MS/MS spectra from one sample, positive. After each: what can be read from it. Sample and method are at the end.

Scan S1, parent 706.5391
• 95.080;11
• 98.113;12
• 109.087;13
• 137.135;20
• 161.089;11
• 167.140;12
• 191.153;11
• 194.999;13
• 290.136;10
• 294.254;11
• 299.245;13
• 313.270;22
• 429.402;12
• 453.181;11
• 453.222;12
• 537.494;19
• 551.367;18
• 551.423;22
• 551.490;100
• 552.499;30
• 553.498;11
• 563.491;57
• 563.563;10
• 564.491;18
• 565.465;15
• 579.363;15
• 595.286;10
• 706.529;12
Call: Best ion formula, uncertain: C38H77NO8P+. RT 566 s.
Fragment ions: 290.136 C9H25NO7P+ | 551.367 C28H56O8P+ | 552.499 C34H66NO4+ | 706.529 C38H77NO8P+ (precursor)

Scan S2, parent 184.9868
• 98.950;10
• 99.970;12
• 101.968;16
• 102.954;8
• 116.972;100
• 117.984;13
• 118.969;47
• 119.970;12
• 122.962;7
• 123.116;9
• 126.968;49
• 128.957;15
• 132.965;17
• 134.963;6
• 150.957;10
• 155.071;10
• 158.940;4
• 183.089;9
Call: Reads as inorganic or metal-containing ion. This scan alone may not settle the call. RT 665 s.

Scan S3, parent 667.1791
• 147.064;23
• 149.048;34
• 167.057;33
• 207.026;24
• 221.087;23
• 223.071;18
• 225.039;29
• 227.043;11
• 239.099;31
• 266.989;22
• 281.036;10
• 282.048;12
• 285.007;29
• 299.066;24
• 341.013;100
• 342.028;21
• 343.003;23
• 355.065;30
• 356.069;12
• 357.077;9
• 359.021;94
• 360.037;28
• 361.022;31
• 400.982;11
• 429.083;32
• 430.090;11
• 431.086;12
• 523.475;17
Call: Reads as siloxane background ion. This scan alone may not settle the call. RT 522 s.

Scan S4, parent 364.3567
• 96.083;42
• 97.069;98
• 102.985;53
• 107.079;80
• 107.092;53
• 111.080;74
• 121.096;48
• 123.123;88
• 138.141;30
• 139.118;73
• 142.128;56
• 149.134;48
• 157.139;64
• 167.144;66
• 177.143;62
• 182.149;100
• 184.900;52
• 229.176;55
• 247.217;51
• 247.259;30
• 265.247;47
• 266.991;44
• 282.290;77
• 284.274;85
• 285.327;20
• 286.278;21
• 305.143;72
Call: By mass alone: 167.144 C11H19O+, 149.134 C11H17+, 121.096 C4H13N2O2+. Formula: undetermined. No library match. RT 506 s.

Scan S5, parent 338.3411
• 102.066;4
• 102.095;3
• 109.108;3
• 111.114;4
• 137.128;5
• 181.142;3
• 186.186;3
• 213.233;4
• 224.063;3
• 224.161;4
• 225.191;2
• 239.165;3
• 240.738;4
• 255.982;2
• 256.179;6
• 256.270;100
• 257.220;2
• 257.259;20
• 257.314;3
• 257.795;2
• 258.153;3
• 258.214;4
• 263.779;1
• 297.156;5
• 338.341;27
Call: Best ion formula, uncertain: C22H44NO+. This scan alone may not settle the call. Much of the strong signal is not assigned to this ion. RT 500 s.

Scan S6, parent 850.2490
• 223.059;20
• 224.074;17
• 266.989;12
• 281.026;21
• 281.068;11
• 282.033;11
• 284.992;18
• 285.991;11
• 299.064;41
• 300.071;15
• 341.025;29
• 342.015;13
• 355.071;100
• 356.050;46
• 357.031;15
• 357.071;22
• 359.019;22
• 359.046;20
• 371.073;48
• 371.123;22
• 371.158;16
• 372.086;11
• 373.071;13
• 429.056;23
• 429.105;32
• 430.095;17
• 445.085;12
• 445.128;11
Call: Reads as siloxane background ion. This scan alone may not settle the call. RT 571 s.

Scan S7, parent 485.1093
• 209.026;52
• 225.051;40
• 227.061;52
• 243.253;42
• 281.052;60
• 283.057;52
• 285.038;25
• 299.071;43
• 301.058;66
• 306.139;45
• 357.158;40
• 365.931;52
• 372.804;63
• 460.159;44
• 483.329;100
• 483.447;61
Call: Best ion formula, uncertain: C23H21F3N2NaO3S+. Another ion of the same compound would help confirm this. RT 429 s.
Fragment ions: 357.158 C21H20F3N2+

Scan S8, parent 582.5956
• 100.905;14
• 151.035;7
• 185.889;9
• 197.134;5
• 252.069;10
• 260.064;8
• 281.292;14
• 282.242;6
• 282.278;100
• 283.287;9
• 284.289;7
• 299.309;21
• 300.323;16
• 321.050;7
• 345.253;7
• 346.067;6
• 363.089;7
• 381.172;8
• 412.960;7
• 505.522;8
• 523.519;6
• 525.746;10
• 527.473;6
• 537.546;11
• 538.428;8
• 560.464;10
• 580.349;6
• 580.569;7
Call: Tentatively N-[2-(hexadecanoylamino)ethyl]octadecanamide, CCCCCCCCCCCCCCCCCC(=O)NCCNC(=O)CCCCCCCCCCCCCCC or a related isomer (C36H72N2O2, [M+NH4]+). This scan alone may not settle the call. RT 629 s.
Fragment ions: 282.242 C17H32NO2+ | 282.278 C18H36NO+ | 523.519 C33H67N2O2+
Candidates for C36H72N2O2 [M+NH4]+, with the chance of each: N-[2-(hexadecanoylamino)ethyl]octadecanamide, CCCCCCCCCCCCCCCCCC(=O)NCCNC(=O)CCCCCCCCCCCCCCC, p=0.67 | other, p=0.33

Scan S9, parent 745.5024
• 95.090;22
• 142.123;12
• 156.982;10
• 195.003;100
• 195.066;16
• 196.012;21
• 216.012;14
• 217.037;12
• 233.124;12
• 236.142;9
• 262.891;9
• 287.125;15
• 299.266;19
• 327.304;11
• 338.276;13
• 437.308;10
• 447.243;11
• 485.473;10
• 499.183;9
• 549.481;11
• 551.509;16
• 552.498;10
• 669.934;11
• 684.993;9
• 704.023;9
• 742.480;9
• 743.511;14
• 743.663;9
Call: Best ion formula, uncertain: C38H75NaO10P+. RT 651 s.
Fragment ions: 195.003 C3H9NaO6P+ | 195.066 C10H11O4+

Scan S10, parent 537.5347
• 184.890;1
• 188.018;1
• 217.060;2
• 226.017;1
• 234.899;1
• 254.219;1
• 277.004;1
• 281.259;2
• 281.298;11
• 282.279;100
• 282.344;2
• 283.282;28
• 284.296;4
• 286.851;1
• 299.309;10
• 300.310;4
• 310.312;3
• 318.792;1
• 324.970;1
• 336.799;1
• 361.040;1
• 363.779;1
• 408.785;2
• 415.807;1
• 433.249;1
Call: Tentatively N-[2-(hexadecanoylamino)ethyl]hexadecanamide, CCCCCCCCCCCCCCCC(=O)NCCNC(=O)CCCCCCCCCCCCCCC or a related isomer (C34H68N2O2, [M+H]+). This scan alone may not settle the call. RT 627 s.
Fragment ions: 282.279 C18H36NO+
Candidates for C34H68N2O2 [M+H]+, with the chance of each: N-[2-(hexadecanoylamino)ethyl]hexadecanamide, CCCCCCCCCCCCCCCC(=O)NCCNC(=O)CCCCCCCCCCCCCCC, p=0.59 | other, p=0.41

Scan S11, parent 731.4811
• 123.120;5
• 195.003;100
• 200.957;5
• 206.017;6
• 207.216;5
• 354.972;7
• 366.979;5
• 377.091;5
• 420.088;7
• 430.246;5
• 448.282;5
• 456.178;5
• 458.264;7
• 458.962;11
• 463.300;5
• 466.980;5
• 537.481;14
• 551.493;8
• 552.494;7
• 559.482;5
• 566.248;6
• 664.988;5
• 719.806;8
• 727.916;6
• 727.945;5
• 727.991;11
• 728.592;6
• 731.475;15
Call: Likely formula C37H73O10P ([M+Na]+, ion C37H73NaO10P+). RT 684 s.
Fragment ions: 195.003 C3H9NaO6P+ | 559.482 C33H68O4P+ | 731.475 C37H73NaO10P+ (precursor)

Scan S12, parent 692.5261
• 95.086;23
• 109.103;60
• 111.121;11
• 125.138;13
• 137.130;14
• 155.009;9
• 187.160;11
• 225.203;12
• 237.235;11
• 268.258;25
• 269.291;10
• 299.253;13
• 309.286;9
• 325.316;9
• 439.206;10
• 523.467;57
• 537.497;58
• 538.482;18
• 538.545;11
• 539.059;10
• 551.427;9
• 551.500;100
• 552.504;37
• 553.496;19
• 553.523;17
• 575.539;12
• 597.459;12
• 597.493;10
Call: Likely the lipid PE 32:0 (C37H74NO8P, [M+H]+). RT 565 s.
Fragment ions: 95.086 C7H11+ | 538.482 C33H64NO4+ | 551.500 C35H67O4+ | 553.523 C35H69O4+

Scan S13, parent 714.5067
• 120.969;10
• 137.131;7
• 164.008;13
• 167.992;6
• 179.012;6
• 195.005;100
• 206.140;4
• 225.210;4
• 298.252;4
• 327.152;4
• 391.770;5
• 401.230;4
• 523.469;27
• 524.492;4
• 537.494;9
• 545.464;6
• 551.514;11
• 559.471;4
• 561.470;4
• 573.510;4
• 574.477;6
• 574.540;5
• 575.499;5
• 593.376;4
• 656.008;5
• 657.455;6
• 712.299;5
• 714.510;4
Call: Best ion formula, uncertain: C39H73NO8P+. This scan alone may not settle the call. RT 559 s.
Fragment ions: 120.969 C2H2O4P+ | 137.131 C10H17+ | 195.005 C5H8O6P+ | 401.230 C17H38O8P+ | 523.469 C33H63O4+ | 714.510 C39H73NO8P+ (precursor)

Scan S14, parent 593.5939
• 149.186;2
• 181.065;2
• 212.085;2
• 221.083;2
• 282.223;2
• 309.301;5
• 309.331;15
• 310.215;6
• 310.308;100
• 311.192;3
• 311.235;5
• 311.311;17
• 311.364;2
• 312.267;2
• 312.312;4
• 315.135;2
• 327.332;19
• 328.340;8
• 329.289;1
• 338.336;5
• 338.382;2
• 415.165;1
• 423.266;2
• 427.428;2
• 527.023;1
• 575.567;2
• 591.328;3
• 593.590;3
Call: Likely formula C38H76N2O2 ([M+H]+, ion C38H77N2O2+). This scan alone may not settle the call. RT 573 s.
Fragment ions: 310.308 C20H40NO+
Candidates for C38H76N2O2 [M+H]+, with the chance of each: CCCCCCCCCCCCCCCCCC(=O)NCCNC(=O)CCCCCCCCCCCCCCCCC, p=0.31 | CC(C)CCCCCCCCCCCCCCC(=O)NCCNC(=O)CCCCCCCCCCCCCCC(C)C, p=0.05 | other, p=0.64

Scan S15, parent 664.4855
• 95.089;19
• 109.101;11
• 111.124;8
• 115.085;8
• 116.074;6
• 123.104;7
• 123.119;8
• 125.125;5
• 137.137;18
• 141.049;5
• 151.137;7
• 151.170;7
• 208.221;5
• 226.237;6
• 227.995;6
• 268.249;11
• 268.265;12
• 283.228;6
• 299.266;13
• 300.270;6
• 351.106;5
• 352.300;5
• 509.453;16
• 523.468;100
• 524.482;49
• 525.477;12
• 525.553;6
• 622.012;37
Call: Tentatively the lipid PE 30:0 (C35H70NO8P, [M+H]+). RT 426 s.
Fragment ions: 109.101 C8H13+ | 268.265 C17H34NO+ | 283.228 C17H31O3+ | 509.453 C32H61O4+ | 523.468 C33H63O4+

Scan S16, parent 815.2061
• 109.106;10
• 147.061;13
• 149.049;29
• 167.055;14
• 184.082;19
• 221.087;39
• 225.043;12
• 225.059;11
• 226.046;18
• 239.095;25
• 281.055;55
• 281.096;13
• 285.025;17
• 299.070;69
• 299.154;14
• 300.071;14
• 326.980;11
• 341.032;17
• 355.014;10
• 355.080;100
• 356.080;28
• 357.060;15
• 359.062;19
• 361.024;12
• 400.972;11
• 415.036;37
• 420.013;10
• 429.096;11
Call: Reads as siloxane background ion. This scan alone may not settle the call. RT 570 s.

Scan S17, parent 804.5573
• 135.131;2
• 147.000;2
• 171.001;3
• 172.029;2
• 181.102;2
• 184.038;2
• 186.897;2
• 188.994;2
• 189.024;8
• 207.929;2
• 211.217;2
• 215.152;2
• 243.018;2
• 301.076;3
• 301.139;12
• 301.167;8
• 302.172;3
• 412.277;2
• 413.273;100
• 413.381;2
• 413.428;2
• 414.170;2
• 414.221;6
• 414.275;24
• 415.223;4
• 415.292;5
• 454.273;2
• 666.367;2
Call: Tentatively the lipid PC 38:7 (C46H78NO8P, [M+H]+). This scan alone may not settle the call. RT 508 s.
Fragment ions: 301.139 C11H26O7P+

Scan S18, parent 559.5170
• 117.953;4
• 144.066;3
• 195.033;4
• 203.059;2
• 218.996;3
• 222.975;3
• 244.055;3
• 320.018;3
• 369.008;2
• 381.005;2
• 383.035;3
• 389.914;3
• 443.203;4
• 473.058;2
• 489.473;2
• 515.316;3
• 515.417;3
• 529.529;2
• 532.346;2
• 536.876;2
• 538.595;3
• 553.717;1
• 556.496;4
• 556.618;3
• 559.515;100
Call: Best ion formula, uncertain: C34H68N2NaO2+. Another ion of the same compound would help confirm this. RT 625 s.

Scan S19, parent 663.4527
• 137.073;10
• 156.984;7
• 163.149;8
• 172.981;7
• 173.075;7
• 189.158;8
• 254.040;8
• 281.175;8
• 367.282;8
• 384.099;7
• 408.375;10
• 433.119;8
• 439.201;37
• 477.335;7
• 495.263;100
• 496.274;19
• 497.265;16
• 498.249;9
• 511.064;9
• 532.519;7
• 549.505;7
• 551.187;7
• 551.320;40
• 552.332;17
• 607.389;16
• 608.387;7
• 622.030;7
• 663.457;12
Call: Likely formula C42H63O4P ([M+H]+, ion C42H64O4P+). RT 622 s.
Fragment ions: 163.149 C12H19+ | 439.201 C26H32O4P+ | 495.263 C30H40O4P+ | 607.389 C38H56O4P+ | 663.457 C42H64O4P+ (precursor)
Candidates for C42H63O4P [M+H]+, with the chance of each: Tris(2,4-di-tert-butylphenyl)phosphate, CC(C)(C)c1ccc(OP(=O)(Oc2ccc(C(C)(C)C)cc2C(C)(C)C)Oc2ccc(C(C)(C)C)cc2C(C)(C)C)c(C(C)(C)C)c1, p=0.40 | tris(2,3-ditert-butylphenyl) phosphate, CC(C)(C)c1cccc(OP(=O)(Oc2cccc(C(C)(C)C)c2C(C)(C)C)Oc2cccc(C(C)(C)C)c2C(C)(C)C)c1C(C)(C)C, p=0.08 | tris(2,6-ditert-butylphenyl) phosphate, CC(C)(C)c1cccc(C(C)(C)C)c1OP(=O)(Oc1c(C(C)(C)C)cccc1C(C)(C)C)Oc1c(C(C)(C)C)cccc1C(C)(C)C, p=0.07 | tris(2,5-ditert-butylphenyl) phosphate, CC(C)(C)c1ccc(C(C)(C)C)c(OP(=O)(Oc2cc(C(C)(C)C)ccc2C(C)(C)C)Oc2cc(C(C)(C)C)ccc2C(C)(C)C)c1, p=0.04 | CC(C)(C)c1cc(OP(=O)(Oc2ccc(C(C)(C)C)cc2C(C)(C)C)Oc2ccc(C(C)(C)C)cc2C(C)(C)C)cc(C(C)(C)C)c1, p=0.04 | other, p=0.37

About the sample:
Mass spectrometer: maXis
Sample metadata: method: reverse phase C18, ESI positive, maXis Q-TOF; run type: blank
Title: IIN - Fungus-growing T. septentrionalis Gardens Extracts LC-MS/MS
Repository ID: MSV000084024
